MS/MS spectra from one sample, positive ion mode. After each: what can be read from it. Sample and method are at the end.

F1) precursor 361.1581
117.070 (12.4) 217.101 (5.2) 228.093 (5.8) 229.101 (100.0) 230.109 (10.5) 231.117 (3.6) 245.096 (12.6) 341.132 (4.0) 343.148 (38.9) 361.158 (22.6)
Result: Likely formula C27H20O ([M+H]+, ion C27H21O+). Confidence 0.80. tR 4.9 min.
Peaks:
  117.070 C9H9+
  217.101 C17H13+ (loss of C10H8O)
  229.101 C18H13+ (loss of C9H8O)
  230.109 C18H14+•
  245.096 C18H13O+ (loss of C9H8)
  343.148 C27H19+ (loss of H2O)
  361.158 C27H21O+ (precursor)

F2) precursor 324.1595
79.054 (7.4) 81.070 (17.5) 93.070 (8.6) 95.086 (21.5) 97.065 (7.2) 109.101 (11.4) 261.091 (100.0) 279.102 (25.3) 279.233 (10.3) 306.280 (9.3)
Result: Best ion formula, uncertain: C20H22NO3+. Confidence 0.84. tR 4.5 min.
Peaks:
  79.054 C6H7+
  81.070 C6H9+
  93.070 C7H9+
  95.086 C7H11+
  97.065 C6H9O+
  109.101 C8H13+
  261.091 C18H13O2+ (loss of C2H9NO)
  279.102 C18H15O3+ (loss of C2H7N)

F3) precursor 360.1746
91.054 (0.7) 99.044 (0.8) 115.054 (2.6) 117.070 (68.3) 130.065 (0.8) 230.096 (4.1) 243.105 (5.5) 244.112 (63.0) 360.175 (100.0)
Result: Likely formula C27H21N ([M+H]+, ion C27H22N+). Confidence 0.74. tR 4.4 min.
Peaks:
  117.070 C9H9+
  230.096 C17H12N+ (loss of C10H10)
  244.112 C18H14N+ (loss of C9H8)
  360.175 C27H22N+ (precursor)

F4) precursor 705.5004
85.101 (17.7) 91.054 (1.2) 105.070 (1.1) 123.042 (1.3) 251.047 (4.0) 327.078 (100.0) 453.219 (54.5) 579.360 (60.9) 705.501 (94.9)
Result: Best ion formula, uncertain: C45H70O4P+. Class: Organic phosphoric acids and derivatives. Confidence 0.67. tR 7.2 min.
Candidates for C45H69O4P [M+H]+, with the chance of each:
  0.09 tris(2-nonylphenyl) phosphate, CCCCCCCCCc1ccccc1OP(=O)(Oc1ccccc1CCCCCCCCC)Oc1ccccc1CCCCCCCCC
  0.07 tris[2-(7-methyloctyl)phenyl] phosphate, CC(C)CCCCCCc1ccccc1OP(=O)(Oc1ccccc1CCCCCCC(C)C)Oc1ccccc1CCCCCCC(C)C
  0.07 tris(4-nonylphenyl) phosphate, CCCCCCCCCc1ccc(OP(=O)(Oc2ccc(CCCCCCCCC)cc2)Oc2ccc(CCCCCCCCC)cc2)cc1
  0.04 CCCCCCC(C)(C)c1ccc(OP(=O)(Oc2ccc(C(C)(C)CCCCCC)cc2)Oc2ccc(C(C)(C)CCCCCC)cc2)cc1 (in silico)
  0.73 none of these
Peaks:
  85.101 C6H13+
  251.047 C12H12O4P+
  327.078 C18H16O4P+
  453.219 C27H34O4P+
  579.360 C36H52O4P+ (loss of C9H18)
  705.501 C45H70O4P+ (precursor)

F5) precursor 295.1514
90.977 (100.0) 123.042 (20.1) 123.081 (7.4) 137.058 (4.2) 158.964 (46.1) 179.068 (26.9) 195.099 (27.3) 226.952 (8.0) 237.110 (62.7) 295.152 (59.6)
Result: Best ion formula, uncertain: C14H24NaO5+. tR 7.4 min.

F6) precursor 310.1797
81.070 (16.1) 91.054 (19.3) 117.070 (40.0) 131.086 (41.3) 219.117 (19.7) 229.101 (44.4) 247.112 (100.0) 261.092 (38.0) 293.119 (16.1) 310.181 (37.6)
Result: Best ion formula, uncertain: C20H24NO2+. Confidence 0.72. tR 4.5 min.
Peaks:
  81.070 C6H9+
  91.054 C7H7+
  117.070 C9H9+ (loss of C11H15NO2)
  131.086 C10H11+ (loss of C10H13NO2)
  219.117 C17H15+ (loss of C3H9NO2)
  229.101 C18H13+ (loss of C2H11NO2)
  247.112 C18H15O+ (loss of C2H9NO)
  310.181 C20H24NO2+ (precursor)

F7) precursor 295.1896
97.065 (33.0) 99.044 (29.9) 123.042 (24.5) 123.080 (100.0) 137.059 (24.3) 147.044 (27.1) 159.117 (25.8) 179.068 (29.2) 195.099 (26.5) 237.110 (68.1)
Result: Best ion formula, uncertain: C17H27O4+. Another ion of the same compound would help confirm this. Confidence 0.87. tR 4.4 min.
Peaks:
  97.065 C6H9O+ (loss of C11H18O3)
  99.044 C5H7O2+ (loss of C12H20O2)
  137.059 C8H9O2+ (loss of C9H18O2)
  147.044 C9H7O2+ (loss of C8H20O2)
  159.117 C12H15+ (loss of C5H12O4)

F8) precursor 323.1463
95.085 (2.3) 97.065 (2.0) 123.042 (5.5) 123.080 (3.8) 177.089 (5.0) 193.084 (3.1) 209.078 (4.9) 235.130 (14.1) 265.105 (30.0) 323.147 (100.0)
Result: Likely formula C15H24O6 ([M+Na]+, ion C15H24NaO6+). Confidence 0.87. tR 7.2 min.
Peaks:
  95.085 C7H11+
  97.065 C6H9O+
  123.042 C5H8NaO2+
  177.089 C9H14NaO2+ (loss of C6H10O4)
  193.084 C9H14NaO3+ (loss of C6H10O3)
  209.078 C9H14NaO4+ (loss of C6H10O2)
  235.130 C12H20NaO3+ (loss of C3H4O3)
  265.105 C12H18NaO5+ (loss of C3H6O)
  323.147 C15H24NaO6+ (precursor)

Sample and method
Sample origin: Marinobacter
Acquired on: Q Exactive
Preparation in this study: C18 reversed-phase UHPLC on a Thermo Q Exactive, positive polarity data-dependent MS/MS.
Treatment: iron 3 mM
Dataset: Bacterial inhibitory zone exp 20190118
Keywords: bacteria
MassIVE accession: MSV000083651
